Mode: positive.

{"title": 1, "precursor_mz": 191.1171, "charge_state": "1+", "data": [[130.0648, 100, "C9H8N+ loss of C2H7NO"], [154.9413, 15], [59.0498, 13, "C3H7O+"], [172.9518, 12], [174.0905, 12, "C11H12NO+ loss of NH3"], [132.0809, 8, "C9H10N+ loss of C2H5NO"], [131.0685, 8], [139.0390, 7], [111.0444, 6], [136.9310, 6], [173.0960, 3], [60.0450, 3], [157.0493, 2], [174.0550, 2], [93.0701, 2], [67.0547, 2]]}
Assignment: Tentatively Tryptophanol, NC(CO)Cc1c[nH]c2ccccc12 (C11H14N2O, [M+H]+). Class: Indoles and derivatives. Confidence 0.69. RT = 146 s.
Ranked candidates for C11H14N2O [M+H]+: Tryptophanol, NC(CO)Cc1c[nH]c2ccccc12 (0.69); something else (0.31)

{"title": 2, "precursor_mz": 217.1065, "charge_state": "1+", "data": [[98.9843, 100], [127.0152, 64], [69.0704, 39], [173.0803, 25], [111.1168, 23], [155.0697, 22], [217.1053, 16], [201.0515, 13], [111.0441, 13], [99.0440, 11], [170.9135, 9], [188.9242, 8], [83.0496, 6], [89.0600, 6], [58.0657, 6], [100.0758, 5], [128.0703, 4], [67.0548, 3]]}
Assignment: Tentative composition C10H17O5+. A better scan would help confirm this. Much of the strong signal is not assigned to this ion. RT = 144 s

{"title": 3, "precursor_mz": 267.1324, "charge_state": "1+", "data": [[136.0614, 100], [74.0605, 61, "C3H8NO+"], [166.0853, 39, "C9H12NO2+"], [98.9844, 36], [120.0807, 35, "C8H10N+"], [128.0704, 22, "C6H10NO2+"], [152.0565, 21], [206.1178, 19, "C12H16NO2+ loss of CH3NO2"], [204.1018, 18, "C12H14NO2+ loss of CH5NO2"], [250.1064, 14, "C13H16NO4+ loss of NH3"], [170.9136, 8], [188.1077, 8, "C12H14NO+ loss of CH5NO3"], [198.9088, 7], [56.0501, 7, "C3H6N+"], [195.1010, 6, "C11H15O3+ loss of C2H4N2O"], [86.0967, 5, "C5H12N+"], [72.0811, 5, "C4H10N+"], [167.0886, 5], [153.0543, 5, "C8H9O3+"], [188.9241, 4], [215.9353, 4], [70.0658, 3], [83.0494, 3], [113.9363, 3], [81.0705, 3], [52.8989, 3]]}
Assignment: The ion is C13H19N2O4+. Class: Carboxylic acids and derivatives. Confidence 1.00. RT = 144 s

{"title": 4, "precursor_mz": 295.1642, "charge_state": "1+", "data": [[157.0490, 100, "C7H9O4+"], [86.0967, 73, "C5H12N+"], [136.0753, 51, "C8H10NO+"], [226.9398, 20], [120.0805, 18, "C8H10N+"], [115.0388, 17, "C5H7O3+"], [129.0179, 17, "C5H5O4+"], [98.9842, 14], [158.0527, 13], [149.0231, 11, "C8H5O3+"], [166.0859, 11, "C9H12NO2+"], [170.9136, 8], [164.0931, 8], [182.0814, 5, "C9H12NO3+"], [244.9510, 5], [69.0704, 5, "C5H9+"], [188.9241, 4], [84.0448, 4], [133.0496, 3], [105.0185, 3], [165.0546, 3], [185.0430, 3], [295.1618, 3, "C15H23N2O4+ (precursor)"], [72.0813, 3], [272.9802, 3], [277.1193, 2], [231.1126, 2], [87.1000, 2], [102.0554, 2], [269.7014, 2], [115.0314, 2], [216.9564, 2], [140.0500, 2]]}
Assignment: Tentative composition C15H23N2O4+. Confidence 0.57. RT = 146 s.
Ranked candidates for C15H22N2O4 [M+H]+: H-Tyr-Ile-OH, CCC(C)C(NC(=O)C(N)Cc1ccc(O)cc1)C(=O)O (0.10); H-Tyr-Leu-OH, CC(C)CC(NC(=O)C(N)Cc1ccc(O)cc1)C(=O)O (0.09); something else (0.81)

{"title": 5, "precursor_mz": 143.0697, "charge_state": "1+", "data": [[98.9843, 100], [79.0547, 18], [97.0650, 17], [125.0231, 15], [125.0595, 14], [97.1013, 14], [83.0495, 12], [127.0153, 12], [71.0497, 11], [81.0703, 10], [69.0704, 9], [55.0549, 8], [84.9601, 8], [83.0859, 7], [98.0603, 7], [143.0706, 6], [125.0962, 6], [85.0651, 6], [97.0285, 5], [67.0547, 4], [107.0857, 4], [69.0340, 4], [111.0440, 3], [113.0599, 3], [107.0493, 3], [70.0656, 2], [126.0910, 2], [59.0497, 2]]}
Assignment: Ion C7H11O3+, likely [M+H]+ of C7H10O3; structure open. Much of the strong signal is not assigned to this ion. RT = 148 s

{"title": 6, "precursor_mz": 226.1276, "charge_state": "1+", "data": [[85.0287, 100, "C4H5O2+"], [207.0700, 40], [208.0966, 35], [145.0487, 32, "C6H9O4+ loss of C2H11NO2"], [127.0389, 29, "C6H7O3+ loss of C2H13NO3"], [97.0287, 29, "C5H5O2+"], [208.0724, 26], [81.0338, 17, "C5H5O+"], [98.9842, 17], [61.0289, 16, "C2H5O2+"], [69.0340, 15, "C4H5O+"], [103.0391, 14, "C4H7O3+"], [91.0392, 13, "C3H7O3+"], [124.0394, 13], [109.0285, 13, "C6H5O2+"], [99.0442, 11, "C5H7O2+"], [87.0441, 7, "C4H7O2+"], [122.0598, 6], [116.0703, 5], [163.0596, 5, "C6H11O5+ loss of C2H9NO"], [73.0288, 5, "C3H5O2+"], [151.0279, 5], [180.1018, 5], [95.0855, 4, "C7H11+"], [129.1384, 4], [149.0230, 4], [81.0704, 4], [79.0545, 4], [84.0447, 4], [71.0496, 3], [130.1414, 3], [105.0696, 3], [100.0761, 3], [209.0931, 3], [109.1018, 3], [67.0547, 3]]}
Assignment: [M+NH4]+ of C8H16O6; a weak lead is Eleutheroside C, CCOC1OC(CO)C(O)C(O)C1O or something close to it. Class: Organooxygen compounds. Confidence 0.58. RT = 147 s.
Ranked candidates for C8H16O6 [M+NH4]+: Eleutheroside C, CCOC1OC(CO)C(O)C(O)C1O (0.58); 5-ethoxy-2-(hydroxymethyl)oxane-3,4,5-triol, CCOC1(O)COC(CO)C(O)C1O (0.05); something else (0.37)

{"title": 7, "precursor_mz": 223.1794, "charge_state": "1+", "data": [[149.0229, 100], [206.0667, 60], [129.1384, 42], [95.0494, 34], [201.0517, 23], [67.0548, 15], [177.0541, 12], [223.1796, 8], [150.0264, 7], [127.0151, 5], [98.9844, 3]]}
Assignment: The ion is C13H23N2O+. A better scan would help confirm this. Much of the strong signal is not assigned to this ion. RT = 146 s

{"title": 8, "precursor_mz": 242.1015, "charge_state": "1+", "data": [[224.0909, 100, "C11H14NO4+ loss of H2O"], [180.0648, 89, "C9H10NO3+ loss of C2H6O2"], [98.9843, 77], [127.0502, 42], [127.0154, 36], [136.0755, 33, "C8H10NO+"], [200.9836, 28], [178.0860, 28, "C10H12NO2+ loss of CH2O2 + H2O"], [182.9726, 26], [70.0656, 23, "C4H8N+"], [182.0928, 23, "C10H14O3+•"], [154.9413, 23], [224.0373, 22], [242.1010, 22, "C11H16NO5+ (precursor)"], [196.0973, 22, "C10H14NO3+ loss of CH2O2"], [179.0703, 21, "C10H11O3+ loss of CH5NO2"], [172.9528, 19], [206.0663, 9], [95.0856, 9, "C7H11+"], [116.0708, 9, "C5H10NO2+"], [178.0320, 7], [214.9899, 7], [183.0758, 7], [81.0341, 7, "C5H5O+"], [109.1010, 7, "C8H13+"], [196.0598, 7, "C9H10NO4+ loss of C2H6O"], [152.0158, 7], [99.0442, 7, "C5H7O2+"], [170.0452, 7, "C7H8NO4+ loss of C4H8O"], [81.0705, 7, "C6H9+"], [108.0811, 6, "C7H10N+"], [196.0426, 6], [69.0704, 6, "C5H9+"], [161.0954, 6], [151.0747, 6, "C9H11O2+ loss of C2H5NO3"], [144.0662, 5, "C6H10NO3+ loss of C5H6O2"]]}
Assignment: Tentative composition C11H16NO5+. A better scan would help confirm this. Confidence 0.88. RT = 145 s

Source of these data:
The study covers: Bacteria, Fungi
MS platform: Q Exactive Plus
Study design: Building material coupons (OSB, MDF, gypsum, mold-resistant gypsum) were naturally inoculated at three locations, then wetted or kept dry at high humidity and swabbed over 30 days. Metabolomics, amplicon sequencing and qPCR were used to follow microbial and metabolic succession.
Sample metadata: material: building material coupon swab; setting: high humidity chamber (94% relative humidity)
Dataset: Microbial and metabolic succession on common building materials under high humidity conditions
Keywords: metabolomics, built environment
